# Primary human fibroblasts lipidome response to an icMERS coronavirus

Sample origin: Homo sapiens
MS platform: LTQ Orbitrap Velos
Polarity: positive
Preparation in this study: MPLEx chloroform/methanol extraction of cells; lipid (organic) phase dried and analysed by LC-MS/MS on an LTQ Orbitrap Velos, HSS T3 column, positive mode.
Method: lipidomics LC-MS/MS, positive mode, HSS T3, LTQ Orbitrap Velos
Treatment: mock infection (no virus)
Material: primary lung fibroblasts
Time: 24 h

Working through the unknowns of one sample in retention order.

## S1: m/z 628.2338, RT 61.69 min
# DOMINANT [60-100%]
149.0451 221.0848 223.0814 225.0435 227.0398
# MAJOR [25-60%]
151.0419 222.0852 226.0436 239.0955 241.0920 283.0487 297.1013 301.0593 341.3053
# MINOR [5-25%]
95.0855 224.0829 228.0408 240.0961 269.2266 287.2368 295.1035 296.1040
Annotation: Low-mass fragments fit 95.0855 C7H11+.

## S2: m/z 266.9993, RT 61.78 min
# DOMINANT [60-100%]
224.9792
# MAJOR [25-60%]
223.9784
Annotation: Likely inorganic or metal-containing ion.

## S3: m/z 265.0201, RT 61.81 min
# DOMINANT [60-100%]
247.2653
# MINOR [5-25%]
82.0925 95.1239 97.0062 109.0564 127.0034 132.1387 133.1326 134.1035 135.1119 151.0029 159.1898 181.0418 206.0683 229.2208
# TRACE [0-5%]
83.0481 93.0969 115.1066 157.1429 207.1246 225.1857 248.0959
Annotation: Low-mass fragments fit 127.0034 C5H3O4+.

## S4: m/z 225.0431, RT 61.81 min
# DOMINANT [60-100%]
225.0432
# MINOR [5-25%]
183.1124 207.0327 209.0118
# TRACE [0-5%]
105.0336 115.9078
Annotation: Likely siloxane background ion. A better scan would help confirm this.

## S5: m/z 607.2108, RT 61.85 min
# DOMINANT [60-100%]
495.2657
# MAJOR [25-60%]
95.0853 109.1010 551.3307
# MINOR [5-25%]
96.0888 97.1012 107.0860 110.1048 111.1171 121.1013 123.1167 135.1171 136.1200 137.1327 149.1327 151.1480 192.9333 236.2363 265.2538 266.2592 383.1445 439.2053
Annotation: Low-mass fragments fit 151.1480 C11H19+, 149.1327 C11H17+, 137.1327 C10H17+, 135.1171 C10H15+, 123.1167 C9H15+, 121.1013 C9H13+, 111.1171 C8H15+, 109.1010 C8H13+, 107.0860 C8H11+, 97.1012 C7H13+, 95.0853 C7H11+.

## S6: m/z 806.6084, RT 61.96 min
# DOMINANT [60-100%]
392.3204
# MAJOR [25-60%]
415.3577 [C28H47O2+]
# MINOR [5-25%]
420.3600 [C23H51NO3P+] 446.3976 665.7031 788.7089
# TRACE [0-5%]
294.3187 361.3172 747.5827
Annotation: Ion formula C47H85NO7P+; adduct and structure open. Class: Glycerophospholipids. A better scan would help confirm this.

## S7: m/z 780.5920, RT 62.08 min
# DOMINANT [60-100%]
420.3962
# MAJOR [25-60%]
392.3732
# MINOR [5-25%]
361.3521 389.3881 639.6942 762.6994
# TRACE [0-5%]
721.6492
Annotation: Ion formula C45H83NO7P+; adduct and structure open. A better scan would help confirm this.

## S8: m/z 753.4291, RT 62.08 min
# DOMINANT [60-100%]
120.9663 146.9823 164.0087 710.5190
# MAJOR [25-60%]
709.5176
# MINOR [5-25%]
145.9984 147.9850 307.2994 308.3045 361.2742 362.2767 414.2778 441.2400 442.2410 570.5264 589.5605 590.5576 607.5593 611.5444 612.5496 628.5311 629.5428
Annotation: No annotation.

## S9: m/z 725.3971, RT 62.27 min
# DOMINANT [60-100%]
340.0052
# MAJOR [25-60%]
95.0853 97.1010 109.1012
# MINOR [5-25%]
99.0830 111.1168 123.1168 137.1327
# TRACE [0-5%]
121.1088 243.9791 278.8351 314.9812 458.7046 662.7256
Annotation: Low-mass fragments fit 137.1327 C10H17+, 123.1168 C9H15+, 111.1168 C8H15+, 109.1012 C8H13+, 97.1010 C7H13+, 95.0853 C7H11+.

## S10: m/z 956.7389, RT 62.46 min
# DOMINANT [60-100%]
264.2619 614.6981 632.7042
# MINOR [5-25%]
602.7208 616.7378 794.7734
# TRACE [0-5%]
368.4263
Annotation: Best ion formula, uncertain: C54H102NO12+. A better scan would help confirm this.

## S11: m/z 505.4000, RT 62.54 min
# DOMINANT [60-100%]
95.0855 [C7H11+] 109.1012 [C8H13+] 123.1172 [C9H15+]
# MAJOR [25-60%]
97.1007 [C7H13+] 111.1171 [C8H15+] 125.1324 [C9H17+] 137.0598 [C8H9O2+] 151.1481 [C11H19+] 163.0150 283.3193 445.2733 446.2734
# MINOR [5-25%]
106.8535 124.9992 [C4HN2O3+] 155.1017 156.0314 170.9614 294.9923 447.2807 456.6889 464.8393 487.4232
Annotation: Best ion formula, uncertain: C30H53N2O4+. A better scan would help confirm this.

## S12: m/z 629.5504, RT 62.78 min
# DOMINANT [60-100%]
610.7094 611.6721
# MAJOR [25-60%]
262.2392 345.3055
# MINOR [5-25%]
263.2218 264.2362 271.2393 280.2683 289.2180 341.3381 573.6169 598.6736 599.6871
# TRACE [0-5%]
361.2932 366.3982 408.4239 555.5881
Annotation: Best ion formula, uncertain: C41H73O4+. Much of the strong signal is not assigned to this ion.

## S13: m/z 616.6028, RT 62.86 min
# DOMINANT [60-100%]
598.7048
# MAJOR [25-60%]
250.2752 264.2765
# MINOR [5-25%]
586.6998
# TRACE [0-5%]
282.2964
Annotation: Ion formula C41H78NO2+; adduct and structure open. A better scan would help confirm this. Much of the strong signal is not assigned to this ion.

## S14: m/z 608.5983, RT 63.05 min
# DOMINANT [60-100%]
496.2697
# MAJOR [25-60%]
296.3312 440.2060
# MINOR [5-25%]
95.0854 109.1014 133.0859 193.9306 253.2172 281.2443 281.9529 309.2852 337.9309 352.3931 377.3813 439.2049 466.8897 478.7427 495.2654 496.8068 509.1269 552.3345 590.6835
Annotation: Best ion formula, uncertain: C39H78NO3+.

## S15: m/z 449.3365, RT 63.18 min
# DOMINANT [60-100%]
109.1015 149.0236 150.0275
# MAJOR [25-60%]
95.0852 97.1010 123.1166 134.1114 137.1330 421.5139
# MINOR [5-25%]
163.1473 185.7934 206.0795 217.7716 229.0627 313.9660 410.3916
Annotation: Low-mass fragments fit 137.1330 C10H17+, 123.1166 C9H15+, 109.1015 C8H13+, 97.1010 C7H13+, 95.0852 C7H11+.

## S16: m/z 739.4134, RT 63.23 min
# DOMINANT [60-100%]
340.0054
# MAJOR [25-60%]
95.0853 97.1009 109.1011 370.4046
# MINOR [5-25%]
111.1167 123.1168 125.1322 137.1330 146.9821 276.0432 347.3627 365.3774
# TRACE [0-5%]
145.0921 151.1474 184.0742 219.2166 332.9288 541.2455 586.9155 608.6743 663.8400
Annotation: Low-mass fragments fit 137.1330 C10H17+, 125.1322 C9H17+, 123.1168 C9H15+, 111.1167 C8H15+, 109.1011 C8H13+, 97.1009 C7H13+, 95.0853 C7H11+.

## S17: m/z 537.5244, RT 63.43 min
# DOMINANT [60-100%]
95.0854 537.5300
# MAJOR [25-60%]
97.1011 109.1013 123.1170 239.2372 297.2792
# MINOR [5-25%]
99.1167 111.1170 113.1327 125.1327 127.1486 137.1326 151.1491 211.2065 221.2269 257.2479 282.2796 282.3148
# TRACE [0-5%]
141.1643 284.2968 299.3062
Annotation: Candidate ion formulas, none certain: C35H69O3+ 0.83. Top candidate: [M+H]+ of C35H68O3. Under C35H69O3+: peaks explained: 297.2792 C19H37O2+, 257.2479 C16H33O2+, 239.2372 C16H31O+, 221.2269 C16H29+, 211.2065 C14H27O+, 151.1491 C11H19+, 141.1643 C10H21+, 137.1326 C10H17+, 127.1486 C9H19+, 125.1327 C9H17+, 123.1170 C9H15+, 113.1327 C8H17+, 111.1170 C8H15+, 109.1013 C8H13+, 99.1167 C7H15+, 97.1011 C7H13+, 95.0854 C7H11+.

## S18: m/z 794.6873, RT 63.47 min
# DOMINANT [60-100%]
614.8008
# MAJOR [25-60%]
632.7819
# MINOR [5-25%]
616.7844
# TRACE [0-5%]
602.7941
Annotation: Ion formula C48H92NO7+; adduct and structure open. A better scan would help confirm this. Much of the strong signal is not assigned to this ion.

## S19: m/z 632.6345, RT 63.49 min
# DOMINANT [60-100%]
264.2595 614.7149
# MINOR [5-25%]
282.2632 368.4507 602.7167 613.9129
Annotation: Ion formula C42H82NO2+; adduct and structure open. A better scan would help confirm this. Much of the strong signal is not assigned to this ion.

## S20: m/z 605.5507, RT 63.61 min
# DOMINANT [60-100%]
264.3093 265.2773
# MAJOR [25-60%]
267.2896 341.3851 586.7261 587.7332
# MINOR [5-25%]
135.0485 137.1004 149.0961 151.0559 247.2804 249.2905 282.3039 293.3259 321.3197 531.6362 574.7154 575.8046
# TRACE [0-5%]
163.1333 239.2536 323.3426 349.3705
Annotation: Ion formula C39H73O4+; adduct and structure open. A better scan would help confirm this. Much of the strong signal is not assigned to this ion.

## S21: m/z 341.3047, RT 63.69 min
# DOMINANT [60-100%]
341.3056 [precursor]
# MINOR [5-25%]
95.0854 [C7H11+] 97.1011 [C7H13+] 109.1013 [C8H13+] 111.1169 [C8H15+] 123.1171 [C9H15+] 285.2793 [C18H37O2+]
# TRACE [0-5%]
103.0753 [C5H11O2+] 117.0913 [C6H13O2+] 121.1015 [C9H13+] 135.1175 [C10H15+] 137.1328 [C10H17+] 139.1114 [C9H15O+] 149.1330 [C11H17+] 151.1482 [C11H19+] 159.1384 [C9H19O2+] 173.1543 [C10H21O2+] 187.1700 [C11H23O2+] 215.1996 249.2585 [C18H33+] 267.2690 [C18H35O+] 324.9872
Annotation: Likely the lipid MG 18:0 (C21H42O4, [M+H-H2O]+).

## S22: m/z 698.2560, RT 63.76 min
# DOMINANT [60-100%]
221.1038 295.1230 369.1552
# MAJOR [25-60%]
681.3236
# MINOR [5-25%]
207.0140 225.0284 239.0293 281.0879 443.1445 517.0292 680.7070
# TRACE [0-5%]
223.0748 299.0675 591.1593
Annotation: Likely siloxane background ion. A better scan would help confirm this.
